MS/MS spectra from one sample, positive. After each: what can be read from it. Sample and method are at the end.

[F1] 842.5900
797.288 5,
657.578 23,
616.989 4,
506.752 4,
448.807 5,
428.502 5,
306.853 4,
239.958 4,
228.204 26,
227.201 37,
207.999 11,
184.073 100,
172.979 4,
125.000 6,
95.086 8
Tentatively the lipid PS 40:3 (C46H84NO10P, [M+H]+). Retention time: 39.0 min.
Peak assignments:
- 95.086 = C7H11+
- 125.000 = C2H6O4P+
- 184.073 = C5H15NO4P+
- 227.201 = C14H27O2+

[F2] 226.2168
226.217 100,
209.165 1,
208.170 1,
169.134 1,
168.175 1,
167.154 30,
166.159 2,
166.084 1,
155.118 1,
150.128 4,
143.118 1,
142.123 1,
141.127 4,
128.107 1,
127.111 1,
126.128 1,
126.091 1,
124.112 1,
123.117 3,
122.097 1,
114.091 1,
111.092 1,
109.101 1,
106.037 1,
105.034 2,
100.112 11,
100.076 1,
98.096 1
Ion formula probably C14H28NO+. The call may need more than this one scan. Retention time: 39.0 min.

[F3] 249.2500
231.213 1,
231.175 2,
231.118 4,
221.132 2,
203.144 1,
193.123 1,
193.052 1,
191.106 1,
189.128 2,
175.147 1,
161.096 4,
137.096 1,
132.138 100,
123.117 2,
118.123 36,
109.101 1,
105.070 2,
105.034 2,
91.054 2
No confident formula. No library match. Retention time: 39.1 min.

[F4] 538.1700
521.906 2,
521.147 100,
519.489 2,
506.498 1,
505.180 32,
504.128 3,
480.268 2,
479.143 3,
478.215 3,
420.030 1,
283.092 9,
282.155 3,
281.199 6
Formula candidates: C25H28F3N3O5P+ 0.17. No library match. Retention time: 39.1 min.

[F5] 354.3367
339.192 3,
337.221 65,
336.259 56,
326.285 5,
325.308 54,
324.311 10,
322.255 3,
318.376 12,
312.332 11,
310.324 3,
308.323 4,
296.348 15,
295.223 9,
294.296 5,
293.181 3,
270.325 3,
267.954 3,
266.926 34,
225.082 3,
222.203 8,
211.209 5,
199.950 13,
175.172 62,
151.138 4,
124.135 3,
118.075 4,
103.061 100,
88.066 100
Ion formula probably C22H44NO2+. This scan alone may not settle the call. Some main peaks are unassigned, so the spectrum may be mixed. Retention time: 39.2 min.

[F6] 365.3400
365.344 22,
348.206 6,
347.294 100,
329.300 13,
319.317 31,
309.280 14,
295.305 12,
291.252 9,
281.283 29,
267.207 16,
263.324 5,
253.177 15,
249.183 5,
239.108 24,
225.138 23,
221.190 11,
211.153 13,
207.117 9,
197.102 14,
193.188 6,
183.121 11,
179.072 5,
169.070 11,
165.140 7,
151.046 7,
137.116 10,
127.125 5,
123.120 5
Ion formula C24H45O2+; adduct and structure open. This scan alone may not settle the call. Some main peaks are unassigned, so the spectrum may be mixed. Retention time: 39.3 min.

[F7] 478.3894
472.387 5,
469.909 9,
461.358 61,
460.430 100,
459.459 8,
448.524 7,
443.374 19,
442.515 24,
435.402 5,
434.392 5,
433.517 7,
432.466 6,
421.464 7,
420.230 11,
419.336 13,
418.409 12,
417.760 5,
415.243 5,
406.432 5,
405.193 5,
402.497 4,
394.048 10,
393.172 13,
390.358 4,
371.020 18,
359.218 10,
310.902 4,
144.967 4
Ion formula probably C29H52NO4+. Retention time: 39.5 min.

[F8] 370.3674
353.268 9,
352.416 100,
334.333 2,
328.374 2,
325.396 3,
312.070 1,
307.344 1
Ion formula probably C23H48NO2+. Some main peaks are unassigned, so the spectrum may be mixed. Retention time: 39.5 min.

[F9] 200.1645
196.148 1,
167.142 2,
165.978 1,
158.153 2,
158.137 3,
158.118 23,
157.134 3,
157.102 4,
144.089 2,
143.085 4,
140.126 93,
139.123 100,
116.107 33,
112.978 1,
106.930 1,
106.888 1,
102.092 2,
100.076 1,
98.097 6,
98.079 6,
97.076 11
Ion formula probably C11H22NO2+. The call may need more than this one scan. Retention time: 39.7 min.

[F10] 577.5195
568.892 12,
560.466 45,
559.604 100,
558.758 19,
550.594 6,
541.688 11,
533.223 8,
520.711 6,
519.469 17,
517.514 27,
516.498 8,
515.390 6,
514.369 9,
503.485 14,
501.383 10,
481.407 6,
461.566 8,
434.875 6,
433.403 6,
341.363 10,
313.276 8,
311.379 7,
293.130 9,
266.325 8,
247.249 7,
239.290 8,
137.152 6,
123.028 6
Ion formula C37H69O4+; adduct and structure open. This scan alone may not settle the call. Retention time: 39.7 min.

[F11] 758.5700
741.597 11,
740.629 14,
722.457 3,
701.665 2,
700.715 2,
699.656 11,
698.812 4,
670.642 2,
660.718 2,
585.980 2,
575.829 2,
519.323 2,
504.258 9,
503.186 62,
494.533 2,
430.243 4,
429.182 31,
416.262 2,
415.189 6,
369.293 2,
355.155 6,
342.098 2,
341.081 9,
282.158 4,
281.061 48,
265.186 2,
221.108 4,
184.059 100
Ion formula probably C42H81NO8P+. Retention time: 39.9 min.

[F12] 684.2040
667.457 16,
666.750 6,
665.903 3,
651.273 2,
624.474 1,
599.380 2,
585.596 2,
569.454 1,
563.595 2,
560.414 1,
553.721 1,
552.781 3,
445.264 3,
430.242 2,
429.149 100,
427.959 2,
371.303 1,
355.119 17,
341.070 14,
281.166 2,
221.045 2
Likely siloxane background ion. This scan alone may not settle the call. Retention time: 40.1 min.

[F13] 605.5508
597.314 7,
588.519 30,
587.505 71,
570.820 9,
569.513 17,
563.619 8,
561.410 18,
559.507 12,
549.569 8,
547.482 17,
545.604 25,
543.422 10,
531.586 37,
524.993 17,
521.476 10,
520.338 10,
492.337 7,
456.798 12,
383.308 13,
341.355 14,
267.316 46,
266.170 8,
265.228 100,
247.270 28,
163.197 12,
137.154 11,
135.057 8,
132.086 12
Ion formula C39H73O4+; adduct and structure open. This scan alone may not settle the call. Retention time: 40.6 min.

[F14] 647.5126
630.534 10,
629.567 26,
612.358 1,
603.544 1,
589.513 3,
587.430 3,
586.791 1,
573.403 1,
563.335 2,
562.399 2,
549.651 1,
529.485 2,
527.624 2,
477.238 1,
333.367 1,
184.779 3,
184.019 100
Formula candidates: C35H72N2O6P+ 0.22. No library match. Retention time: 40.8 min.

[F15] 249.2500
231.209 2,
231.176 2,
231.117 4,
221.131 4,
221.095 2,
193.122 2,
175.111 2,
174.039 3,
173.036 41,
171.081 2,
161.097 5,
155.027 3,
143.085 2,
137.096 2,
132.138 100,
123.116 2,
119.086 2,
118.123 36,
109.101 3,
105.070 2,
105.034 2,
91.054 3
No confident formula. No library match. Retention time: 41.3 min.

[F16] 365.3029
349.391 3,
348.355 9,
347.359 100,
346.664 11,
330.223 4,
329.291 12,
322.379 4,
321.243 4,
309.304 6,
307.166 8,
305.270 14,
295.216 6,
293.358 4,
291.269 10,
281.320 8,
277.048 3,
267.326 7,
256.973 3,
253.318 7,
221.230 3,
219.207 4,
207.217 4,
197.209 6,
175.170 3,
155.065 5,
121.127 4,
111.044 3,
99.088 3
Ion formula C23H41O3+; adduct and structure open. This scan alone may not settle the call. Some main peaks are unassigned, so the spectrum may be mixed. Retention time: 41.4 min.

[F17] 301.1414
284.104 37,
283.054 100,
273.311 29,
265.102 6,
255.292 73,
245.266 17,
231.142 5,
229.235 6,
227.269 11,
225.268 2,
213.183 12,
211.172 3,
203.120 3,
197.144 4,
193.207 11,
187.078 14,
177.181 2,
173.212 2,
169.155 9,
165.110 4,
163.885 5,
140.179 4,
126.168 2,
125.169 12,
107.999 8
Ion formula probably C16H22NaO4+. This ion alone may not settle the call. Retention time: 41.4 min.

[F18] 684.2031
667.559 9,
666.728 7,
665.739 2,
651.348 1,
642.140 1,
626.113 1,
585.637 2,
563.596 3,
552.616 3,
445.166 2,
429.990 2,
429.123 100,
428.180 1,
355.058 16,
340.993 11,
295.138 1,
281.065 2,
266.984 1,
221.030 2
Likely siloxane background ion. This scan alone may not settle the call. Retention time: 41.8 min.

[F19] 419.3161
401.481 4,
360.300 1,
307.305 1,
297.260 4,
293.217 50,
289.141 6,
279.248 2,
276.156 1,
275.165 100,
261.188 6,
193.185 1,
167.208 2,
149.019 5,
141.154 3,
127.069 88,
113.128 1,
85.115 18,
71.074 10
Ion formula C26H43O4+; adduct and structure open. Some main peaks are unassigned, so the spectrum may be mixed. Retention time: 41.9 min.

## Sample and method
Sample origin: Homo sapiens
MS platform: LTQ Orbitrap Velos
Study design: Lipidomics of primary human airway epithelial cells infected with recombinant icMERS-CoV or mock-treated, sampled over a 0 to 48 h time course. The design compares infected with time-matched mock cells to define the host lipid response.
Preparation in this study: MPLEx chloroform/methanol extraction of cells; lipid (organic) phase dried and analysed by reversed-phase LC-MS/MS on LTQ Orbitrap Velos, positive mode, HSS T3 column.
Run details: method: lipidomics, positive mode, LC-MS/MS, LTQ Orbitrap Velos; time: 12 h; extract: MPLEx chloroform/methanol, lipid phase; treatment: icMERS-CoV infection; material: primary human airway epithelial cells
Data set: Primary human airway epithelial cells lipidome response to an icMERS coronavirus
Keywords: omics, lipidomics, MERS-CoV, CoronaMassKB
